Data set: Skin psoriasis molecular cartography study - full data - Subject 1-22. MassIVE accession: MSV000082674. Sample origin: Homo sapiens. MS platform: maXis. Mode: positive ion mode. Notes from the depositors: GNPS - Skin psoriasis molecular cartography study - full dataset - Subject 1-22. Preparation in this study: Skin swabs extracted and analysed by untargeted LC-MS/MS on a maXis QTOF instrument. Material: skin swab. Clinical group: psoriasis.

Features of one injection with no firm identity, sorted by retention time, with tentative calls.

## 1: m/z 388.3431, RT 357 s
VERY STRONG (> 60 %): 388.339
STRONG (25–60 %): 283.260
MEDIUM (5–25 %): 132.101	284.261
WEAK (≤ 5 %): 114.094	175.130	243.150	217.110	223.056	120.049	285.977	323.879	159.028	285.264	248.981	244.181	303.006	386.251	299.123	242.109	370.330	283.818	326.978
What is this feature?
Tentative composition C22H46NO4+. A better scan would help confirm this.

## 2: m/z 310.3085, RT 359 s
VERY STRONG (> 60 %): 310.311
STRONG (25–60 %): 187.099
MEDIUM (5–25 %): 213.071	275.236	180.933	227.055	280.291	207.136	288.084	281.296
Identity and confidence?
Tentative composition C20H40NO+. A better scan would help confirm this. Much of the strong signal is not assigned to this ion.

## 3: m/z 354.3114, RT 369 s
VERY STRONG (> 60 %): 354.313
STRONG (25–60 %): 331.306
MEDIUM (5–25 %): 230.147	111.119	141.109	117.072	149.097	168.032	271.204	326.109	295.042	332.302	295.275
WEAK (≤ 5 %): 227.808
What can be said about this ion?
Composition C23H41NNa+; not identified further. This ion alone may not settle the call.

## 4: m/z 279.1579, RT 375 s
VERY STRONG (> 60 %): 149.023 [C8H5O3+]
STRONG (25–60 %): 205.084
MEDIUM (5–25 %): 150.036	196.981	257.165	261.220	218.054	150.971	141.007	167.044	261.055	238.130	263.236	168.039	224.117	279.160 [precursor]	109.093
Best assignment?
[M+H]+ of C16H22O4; a weak lead is Dibutyl phthalate, CCCCOC(=O)c1ccccc1C(=O)OCCCC or something close to it. Class: Benzene and substituted derivatives.
Possible structures for C16H22O4 [M+H]+ (probability): Dibutyl phthalate, CCCCOC(=O)c1ccccc1C(=O)OCCCC, p=0.39; Butyl isobutyl phthalate, CCCCOC(=O)c1ccccc1C(=O)OCC(C)C, p=0.07; something else, p=0.54

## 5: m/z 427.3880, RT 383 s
VERY STRONG (> 60 %): 324.325 [C21H42NO+]
MEDIUM (5–25 %): 427.392 [precursor]	325.331	385.173
WEAK (≤ 5 %): 160.099	345.201	192.116	405.201	245.131	411.369	326.349	309.269	343.907	326.004	324.258	387.050
What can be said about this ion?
[M+H]+ of C25H50N2O3; a weak lead is carboxymethyl-dimethyl-[3-(octadecanoylamino)propyl]azanium, CCCCCCCCCCCCCCCCCC(=O)NCCC[N+](C)(C)CC(=O)[O-] or something close to it.
Possible structures for C25H50N2O3 [M+H]+ (probability): carboxymethyl-dimethyl-[3-(octadecanoylamino)propyl]azanium, CCCCCCCCCCCCCCCCCC(=O)NCCC[N+](C)(C)CC(=O)[O-], p=0.60; CC(C)CCCCCCCCCCCCCCC(=O)NCCC[N+](C)(C)CC(=O)[O-], p=0.04; something else, p=0.36

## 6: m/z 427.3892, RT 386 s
VERY STRONG (> 60 %): 324.326 [C21H42NO+]
MEDIUM (5–25 %): 325.329	427.389 [precursor]
WEAK (≤ 5 %): 267.263	326.329	327.267	261.058	167.086	241.043	385.164	424.218	275.133	195.119	401.186	425.309	325.270
What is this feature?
[M+H]+ of C25H50N2O3; a weak lead is carboxymethyl-dimethyl-[3-(octadecanoylamino)propyl]azanium, CCCCCCCCCCCCCCCCCC(=O)NCCC[N+](C)(C)CC(=O)[O-] or something close to it. A better scan would help confirm this.
Possible structures for C25H50N2O3 [M+H]+ (probability): carboxymethyl-dimethyl-[3-(octadecanoylamino)propyl]azanium, CCCCCCCCCCCCCCCCCC(=O)NCCC[N+](C)(C)CC(=O)[O-], p=0.55; CC(C)CCCCCCCCCCCCCCC(=O)NCCC[N+](C)(C)CC(=O)[O-], p=0.04; something else, p=0.41

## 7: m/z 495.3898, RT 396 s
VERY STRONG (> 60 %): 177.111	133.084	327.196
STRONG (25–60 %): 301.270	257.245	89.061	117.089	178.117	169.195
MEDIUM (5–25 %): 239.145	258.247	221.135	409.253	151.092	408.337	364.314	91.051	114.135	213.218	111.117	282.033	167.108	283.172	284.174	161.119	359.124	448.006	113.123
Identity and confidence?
Tentative composition C26H55O8+. A better scan would help confirm this.

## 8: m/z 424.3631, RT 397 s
VERY STRONG (> 60 %): 407.337 [C22H47O6+ (NH3 lost)]
MEDIUM (5–25 %): 408.337	239.147 [C10H23O6+]	133.085	89.060	177.110
WEAK (≤ 5 %): 195.122	117.094	409.357	257.250	213.223	325.280	409.321	241.155	258.241	221.138	363.313	341.052	97.104	99.114	376.212	134.094	301.283	410.071	364.309	407.829	169.196	395.051
Which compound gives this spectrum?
[M+NH4]+ of C22H46O6; probably Laureth-5, CCCCCCCCCCCCOCCOCCOCCOCCOCCO or a near isomer.
Possible structures for C22H46O6 [M+NH4]+ (probability): Laureth-5, CCCCCCCCCCCCOCCOCCOCCOCCOCCO, p=0.79; CCCCCCCCC(C)CCOCCOCCOCCOCCOCCO, p=0.03; something else, p=0.18

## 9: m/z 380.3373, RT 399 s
VERY STRONG (> 60 %): 363.309 [C20H43O5+ (NH3 lost)]
STRONG (25–60 %): 364.315
MEDIUM (5–25 %): 195.123 [C8H19O5+]
WEAK (≤ 5 %): 319.283 [C18H39O4+ (C2H7NO lost)]	133.084	89.061	257.246	151.096	177.109	380.335 [precursor]	107.071	264.171	365.335	169.031	365.304	275.266	177.094	378.330	150.143	279.115	297.229	178.121	196.124	363.409
Best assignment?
[M+NH4]+ of C20H42O5; probably 3,6,9,12-Tetraoxatetracosan-1-ol, CCCCCCCCCCCCOCCOCCOCCOCCO or a near isomer. A better scan would help confirm this.
Possible structures for C20H42O5 [M+NH4]+ (probability): 3,6,9,12-Tetraoxatetracosan-1-ol, CCCCCCCCCCCCOCCOCCOCCOCCO, p=0.76; something else, p=0.24

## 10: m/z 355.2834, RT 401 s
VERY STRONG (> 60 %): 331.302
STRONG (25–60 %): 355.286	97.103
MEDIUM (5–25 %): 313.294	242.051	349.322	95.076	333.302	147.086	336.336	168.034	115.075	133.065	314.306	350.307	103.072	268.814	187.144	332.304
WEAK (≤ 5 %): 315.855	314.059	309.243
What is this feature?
Composition C21H39O4+; not identified further. A better scan would help confirm this. Much of the strong signal is not assigned to this ion.

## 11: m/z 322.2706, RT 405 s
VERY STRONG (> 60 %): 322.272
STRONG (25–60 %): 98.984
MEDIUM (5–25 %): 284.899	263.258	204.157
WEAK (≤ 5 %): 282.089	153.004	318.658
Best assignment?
Composition C18H37NNaO2+; not identified further. This ion alone may not settle the call.

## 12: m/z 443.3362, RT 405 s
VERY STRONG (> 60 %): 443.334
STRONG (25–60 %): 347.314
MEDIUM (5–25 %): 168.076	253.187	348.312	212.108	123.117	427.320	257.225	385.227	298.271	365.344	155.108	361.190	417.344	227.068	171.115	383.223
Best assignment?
Tentative composition C25H47O6+. A better scan would help confirm this.

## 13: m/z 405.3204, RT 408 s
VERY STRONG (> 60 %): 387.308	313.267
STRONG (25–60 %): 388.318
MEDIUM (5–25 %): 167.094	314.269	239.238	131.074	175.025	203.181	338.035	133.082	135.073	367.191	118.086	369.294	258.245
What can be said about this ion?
Composition C22H45O6+; not identified further. A better scan would help confirm this.

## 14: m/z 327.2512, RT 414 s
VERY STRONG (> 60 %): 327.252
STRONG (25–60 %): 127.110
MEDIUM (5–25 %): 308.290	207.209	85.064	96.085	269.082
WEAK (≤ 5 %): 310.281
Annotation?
Tentative composition C19H35O4+. A better scan would help confirm this.

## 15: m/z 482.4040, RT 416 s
VERY STRONG (> 60 %): 465.376 [C25H53O7+ (NH3 lost)]
STRONG (25–60 %): 482.402 [precursor]	466.383
MEDIUM (5–25 %): 283.181	271.262	284.180	133.085	467.396
WEAK (≤ 5 %): 177.107	195.122	179.120	221.142	89.056	425.833	421.356	228.240	299.076	377.351	128.146	175.136	240.157	427.319	239.242	282.054	334.311	111.115	239.154	283.028
Which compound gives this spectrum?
Tentative composition C25H56NO7+. This ion alone may not settle the call.

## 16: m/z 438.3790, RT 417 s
VERY STRONG (> 60 %): 421.350 [C23H49O6+ (NH3 lost)]
MEDIUM (5–25 %): 422.355	438.376 [precursor]	271.259	240.157	177.112	239.146	195.126
WEAK (≤ 5 %): 333.308	335.218	125.132	184.215	101.057	315.295	332.102	133.082	293.276	436.316	365.146	277.272	423.357	407.879	227.234	297.219	99.120	155.106	403.353	272.265
Best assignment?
Ion C23H52NO6+, likely [M+NH4]+ of C23H48O6; structure open. A better scan would help confirm this.
Possible structures for C23H48O6 [M+NH4]+ (probability): 2-[2-[2-[2-(2-tridecoxyethoxy)ethoxy]ethoxy]ethoxy]ethanol, CCCCCCCCCCCCCOCCOCCOCCOCCOCCO, p=0.10; CC(C)CCCCCCCCCCOCCOCCOCCOCCOCCO, p=0.03; something else, p=0.87

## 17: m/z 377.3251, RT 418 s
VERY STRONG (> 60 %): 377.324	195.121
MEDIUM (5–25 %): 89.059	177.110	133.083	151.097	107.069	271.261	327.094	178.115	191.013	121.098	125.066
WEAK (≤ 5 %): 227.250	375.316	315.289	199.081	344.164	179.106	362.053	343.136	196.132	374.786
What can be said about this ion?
Composition C21H45O5+; not identified further. A better scan would help confirm this.

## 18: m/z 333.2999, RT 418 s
VERY STRONG (> 60 %): 133.086
STRONG (25–60 %): 151.098 [C6H15O4+]	89.058	333.296 [precursor]
MEDIUM (5–25 %): 117.098	113.059 [C6H9O2+]	228.236	319.208	255.056	183.206	297.205	208.140
WEAK (≤ 5 %): 316.128
Which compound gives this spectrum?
[M+H]+ of C19H40O4; a weak lead is 2-[2-(2-tridecoxyethoxy)ethoxy]ethanol, CCCCCCCCCCCCCOCCOCCOCCO or something close to it. Class: Organooxygen compounds.
Possible structures for C19H40O4 [M+H]+ (probability): 2-[2-(2-tridecoxyethoxy)ethoxy]ethanol, CCCCCCCCCCCCCOCCOCCOCCO, p=0.56; something else, p=0.44

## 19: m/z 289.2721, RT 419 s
VERY STRONG (> 60 %): 107.069 [C4H11O3+]
STRONG (25–60 %): 89.062
MEDIUM (5–25 %): 85.099	165.114	137.023	125.082
What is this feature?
Ion C17H37O3+, likely [M+H]+ of C17H36O3; structure open. A better scan would help confirm this.
Possible structures for C17H36O3 [M+H]+ (probability): 2-(2-tridecoxyethoxy)ethanol, CCCCCCCCCCCCCOCCOCCO, p=0.10; something else, p=0.90
